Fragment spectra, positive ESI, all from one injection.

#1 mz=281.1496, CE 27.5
{"ms2": {"57.034": 3, "69.034": [4, "C4H5O+"], "147.092": [84, "C9H11N2+"], "221.045": 2, "263.055": 2, "281.150": [100, "C14H21N2O4+ (precursor)"]}}
-> Ion formula probably C14H21N2O4+. Estimated probability 0.77.

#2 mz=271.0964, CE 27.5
{"ms2": {"91.055": [15, "C7H7+"], "116.071": 10, "119.050": [10, "C8H7O+"], "137.060": [8, "C8H9O2+"], "141.070": [8, "C11H9+"], "152.062": [8, "C12H8+•"], "153.070": [35, "C12H9+"], "155.085": [19, "C12H11+"], "165.070": [84, "C13H9+"], "168.057": [13, "C12H8O+•"], "169.065": [8, "C12H9O+"], "181.065": [21, "C13H9O+ (C3H6O3 lost)"], "183.081": [40, "C13H11O+ (C3H4O3 lost)"], "185.060": [8, "C12H9O2+ (C4H6O2 lost)"], "193.063": 13, "196.052": 8, "197.059": [9, "C13H9O2+ (C3H6O2 lost)"], "211.075": [45, "C14H11O2+ (C2H4O2 lost)"], "212.084": 6, "221.059": [18, "C15H9O2+ (CH6O2 lost)"], "239.071": [9, "C15H11O3+ (CH4O lost)"], "271.096": [100, "C16H15O4+ (precursor)"]}}
-> Ion C16H15O4+, likely [M+H]+ of C16H14O4; structure open. Estimated probability 0.88.
Possible structures for C16H14O4 [M+H]+ (probability): 9% COc1cc(C=Cc2ccc(O)c(C=O)c2)ccc1O; 4% COc1cc(C=Cc2ccc(O)cc2)cc(C=O)c1O (in silico); 87% other

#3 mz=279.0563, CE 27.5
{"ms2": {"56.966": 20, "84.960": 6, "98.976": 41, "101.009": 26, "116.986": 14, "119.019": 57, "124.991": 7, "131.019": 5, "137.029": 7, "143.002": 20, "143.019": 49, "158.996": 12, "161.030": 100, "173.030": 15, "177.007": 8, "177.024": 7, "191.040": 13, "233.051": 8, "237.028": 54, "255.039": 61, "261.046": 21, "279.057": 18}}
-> Probably not a sample metabolite as such: calcium adduct ion, CaC7H17N3O4S+. Estimated probability 0.50.

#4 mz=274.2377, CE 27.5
{"ms2": {"55.055": [7, "C4H7+"], "59.050": [9, "C3H7O+"], "67.055": [7, "C5H7+"], "69.071": [22, "C5H9+"], "79.055": [7, "C6H7+"], "81.071": [69, "C6H9+"], "93.070": [16, "C7H9+"], "95.086": [22, "C7H11+"], "105.070": [7, "C8H9+"], "107.086": [16, "C8H11+"], "109.102": [10, "C8H13+"], "111.117": [20, "C8H15+"], "119.086": [9, "C9H11+"], "121.101": [8, "C9H13+"], "123.117": [6, "C9H15+"], "133.101": [8, "C10H13+"], "135.117": [10, "C10H15+"], "139.112": [10, "C9H15O+"], "147.117": [6, "C11H15+"], "163.148": [100, "C12H19+"], "203.180": [22, "C15H23+ (H9NO3 lost)"], "221.190": [49, "C15H25O+ (2 H2O + NH3 lost)"]}}
-> Ion C15H32NO3+, likely [M+NH4]+ of C15H28O3; structure open. Estimated probability 0.87.

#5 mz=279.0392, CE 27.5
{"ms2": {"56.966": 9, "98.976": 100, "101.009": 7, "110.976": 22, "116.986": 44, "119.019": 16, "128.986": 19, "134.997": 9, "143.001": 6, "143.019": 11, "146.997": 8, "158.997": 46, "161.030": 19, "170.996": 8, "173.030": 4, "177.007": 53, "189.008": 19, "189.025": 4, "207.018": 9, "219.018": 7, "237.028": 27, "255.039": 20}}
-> Probably not a sample metabolite as such: calcium adduct ion, CaC8H15O8+. Estimated probability 0.93.

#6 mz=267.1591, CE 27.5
{"ms2": {"55.055": [8, "C4H7+"], "57.034": [20, "C3H5O+"], "67.055": [11, "C5H7+"], "79.055": [13, "C6H7+"], "81.034": [100, "C5H5O+"], "81.071": [11, "C6H9+"], "83.050": [5, "C5H7O+"], "83.086": [14, "C6H11+"], "91.055": [16, "C7H7+"], "93.071": [7, "C7H9+"], "95.050": [20, "C6H7O+"], "95.086": [5, "C7H11+"], "105.070": [12, "C8H9+"], "111.081": [6, "C7H11O+"], "119.086": [13, "C9H11+"], "129.070": [8, "C10H9+"], "131.086": [7, "C10H11+"], "147.117": [6, "C11H15+"], "157.102": [9, "C12H13+"], "175.112": [9, "C12H15O+ (C3H8O3 lost)"], "193.123": [17, "C12H17O2+ (C3H6O2 lost)"], "267.159": [39, "C15H23O4+ (precursor)"]}}
-> Ion C15H23O4+, likely [M+H]+ of C15H22O4; structure open. Estimated probability 0.75.
Possible structures for C15H22O4 [M+H]+ (probability): 14% O=C(CCCCCCCc1ccco1)OCC1CO1 (in silico); 86% other

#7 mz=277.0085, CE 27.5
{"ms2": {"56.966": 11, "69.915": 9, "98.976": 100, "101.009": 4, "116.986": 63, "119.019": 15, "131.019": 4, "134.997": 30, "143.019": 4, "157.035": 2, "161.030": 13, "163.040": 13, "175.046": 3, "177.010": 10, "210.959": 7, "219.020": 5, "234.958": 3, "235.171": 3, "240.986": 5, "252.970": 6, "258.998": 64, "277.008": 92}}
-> Probably not a sample metabolite as such: calcium adduct ion, CaC4H13O11+. Estimated probability 0.66.

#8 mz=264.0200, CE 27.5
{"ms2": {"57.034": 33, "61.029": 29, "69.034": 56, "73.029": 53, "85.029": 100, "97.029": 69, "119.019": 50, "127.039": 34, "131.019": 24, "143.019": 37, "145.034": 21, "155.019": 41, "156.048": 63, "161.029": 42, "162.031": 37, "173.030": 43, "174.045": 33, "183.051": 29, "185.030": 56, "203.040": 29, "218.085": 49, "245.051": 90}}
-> No confident formula. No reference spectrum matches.

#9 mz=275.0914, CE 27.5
{"ms2": {"115.055": [29, "C9H7+"], "141.070": [57, "C11H9+"], "157.065": [20, "C11H9O+"], "161.060": [20, "C10H9O2+"], "168.057": [15, "C12H8O+•"], "169.065": [50, "C12H9O+"], "171.044": [22, "C11H7O2+"], "186.068": [28, "C12H10O2+•"], "187.076": [22, "C12H11O2+ (C3H4O3 lost)"], "189.055": [29, "C11H9O3+ (C4H6O2 lost)"], "191.070": [22, "C11H11O3+ (C4H4O2 lost)"], "197.060": [47, "C13H9O2+ (C2H6O3 lost)"], "203.070": [19, "C12H11O3+ (C3H4O2 lost)"], "214.063": [18, "C13H10O3+•"], "215.070": [46, "C13H11O3+ (C2H4O2 lost)"], "229.086": [32, "C14H13O3+ (CH2O2 lost)"], "231.065": [25, "C13H11O4+ (C2H4O lost)"], "243.066": [34, "C14H11O4+ (CH4O lost)"], "247.096": [34, "C14H15O4+ (CO lost)"], "257.081": [26, "C15H13O4+ (H2O lost)"], "260.068": [53, "C14H12O5+•"], "275.091": [100, "C15H15O5+ (precursor)"]}}
-> Ion formula probably C15H15O5+. This spectrum alone may not be enough to confirm it. Estimated probability 0.55.
Possible structures for C15H14O5 [M+H]+ (probability): 10% 2,2`-Dihydroxy-4,4`-dimethoxybenzophenone, COc1ccc(C(=O)c2ccc(OC)cc2O)c(O)c1; 90% other

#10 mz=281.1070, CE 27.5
{"ms2": {"55.043": 2, "81.045": [13, "C4H5N2+"], "82.053": 8, "122.072": [20, "C6H8N3+"], "123.079": [100, "C6H9N3+•"], "136.062": 2, "153.018": 2, "165.077": [6, "C7H9N4O+"], "281.107": [68, "C12H17N4O2S+ (precursor)"]}}
-> [M+H]+ of C12H16N4O2S; best candidate, uncertain: Cc1ncc(Cn2c(C)c(CCO)sc2=O)c(N)n1. Estimated probability 0.66.
Possible structures for C12H16N4O2S [M+H]+ (probability): 66% Cc1ncc(Cn2c(C)c(CCO)sc2=O)c(N)n1; 34% other

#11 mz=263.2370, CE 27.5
{"ms2": {"55.055": [14, "C4H7+"], "57.071": [10, "C4H9+"], "67.055": [85, "C5H7+"], "69.071": [15, "C5H9+"], "79.055": [23, "C6H7+"], "81.071": [100, "C6H9+"], "83.086": [13, "C6H11+"], "91.055": [20, "C7H7+"], "93.070": [26, "C7H9+"], "95.086": [84, "C7H11+"], "105.070": [14, "C8H9+"], "107.086": [17, "C8H11+"], "109.102": [43, "C8H13+"], "119.086": [16, "C9H11+"], "121.101": [18, "C9H13+"], "123.117": [19, "C9H15+"], "133.101": [17, "C10H13+"], "135.117": [10, "C10H15+"], "147.117": [11, "C11H15+"], "161.133": [11, "C12H17+"], "245.227": [31, "C18H29+ (H2O lost)"], "263.237": [71, "C18H31O+ (precursor)"]}}
-> Composition C18H31O+; not identified further. Class: Fatty Acyls. Estimated probability 1.00.

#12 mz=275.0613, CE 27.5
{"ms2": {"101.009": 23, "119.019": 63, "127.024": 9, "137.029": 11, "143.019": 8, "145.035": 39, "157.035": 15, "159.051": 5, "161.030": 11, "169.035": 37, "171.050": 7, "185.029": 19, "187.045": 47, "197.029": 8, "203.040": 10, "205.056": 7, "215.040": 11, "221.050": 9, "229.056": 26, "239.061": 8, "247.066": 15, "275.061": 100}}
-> Mass differences fit CO to 247.066, CH2O2 to 229.056, C2H4O2 to 215.040, C5H8O4 to 143.019. No confident formula. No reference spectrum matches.

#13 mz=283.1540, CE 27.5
{"ms2": {"55.019": [40, "C3H3O+"], "55.055": [34, "C4H7+"], "57.034": [30, "C3H5O+"], "67.055": [46, "C5H7+"], "79.055": [52, "C6H7+"], "81.071": [45, "C6H9+"], "83.050": [82, "C5H7O+"], "93.070": [63, "C7H9+"], "95.086": [38, "C7H11+"], "97.065": [27, "C6H9O+"], "107.086": [41, "C8H11+"], "111.044": [56, "C6H7O2+"], "121.101": [25, "C9H13+"], "135.117": [58, "C10H15+"], "145.101": [26, "C11H13+"], "153.127": [100, "C10H17O+"], "163.112": [69, "C11H15O+"], "181.122": [57, "C11H17O2+"], "191.107": [27, "C12H15O2+ (C3H8O3 lost)"], "209.117": [25, "C12H17O3+ (C3H6O2 lost)"], "227.128": [75, "C12H19O4+ (C3H4O lost)"], "283.154": [99, "C15H23O5+ (precursor)"]}}
-> Ion C15H23O5+, likely [M+H]+ of C15H22O5; structure open. Estimated probability 0.79.

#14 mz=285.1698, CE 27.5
{"ms2": {"55.055": [28, "C4H7+"], "57.034": [55, "C3H5O+"], "67.055": [46, "C5H7+"], "79.055": [47, "C6H7+"], "81.034": [98, "C5H5O+"], "81.071": [57, "C6H9+"], "83.086": [36, "C6H11+"], "85.029": [80, "C4H5O2+"], "91.055": [54, "C7H7+"], "93.071": [33, "C7H9+"], "95.050": [45, "C6H7O+"], "95.086": [27, "C7H11+"], "105.070": [43, "C8H9+"], "119.086": [36, "C9H11+"], "147.117": [30, "C11H15+"], "153.018": [43, "C7H5O4+"], "157.101": [26, "C12H13+"], "175.112": [27, "C12H15O+"], "193.123": [100, "C12H17O2+ (C3H8O3 lost)"], "211.133": [63, "C12H19O3+ (C3H6O2 lost)"], "253.086": 29, "285.170": [72, "C15H25O5+ (precursor)"]}}
-> Ion C15H25O5+, likely [M+H]+ of C15H24O5; structure open. Class: Fatty Acyls. Estimated probability 0.72.
Possible structures for C15H24O5 [M+H]+ (probability): 11% O=C(CCCCCCCc1ccco1)OCC(O)CO (in silico); 10% CCC=CCC1C(=O)CCC1CC(=O)OCC(O)CO; 79% other

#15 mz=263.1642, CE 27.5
{"ms2": {"55.055": [26, "C4H7+"], "67.055": [30, "C5H7+"], "79.055": [15, "C6H7+"], "81.071": [28, "C6H9+"], "83.086": [40, "C6H11+"], "91.055": [13, "C7H7+"], "93.071": [19, "C7H9+"], "95.086": [46, "C7H11+"], "107.086": [17, "C8H11+"], "109.065": [43, "C7H9O+"], "111.081": [11, "C7H11O+"], "137.060": [18, "C8H9O2+"], "137.096": [11, "C9H13O+"], "139.039": [42, "C7H7O3+"], "151.076": [9, "C9H11O2+"], "153.018": 100, "165.055": [14, "C9H9O3+ (C7H14 lost)"], "167.070": [22, "C9H11O3+ (C7H12 lost)"], "179.070": [19, "C10H11O3+ (C6H12 lost)"], "181.050": 72, "193.086": [10, "C11H13O3+ (C5H10 lost)"], "245.117": 20}}
-> Ion formula probably C16H23O3+. Estimated probability 0.89.

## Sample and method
Species named by the depositors: Syzygium hancei
Instrument: Q Exactive
Study: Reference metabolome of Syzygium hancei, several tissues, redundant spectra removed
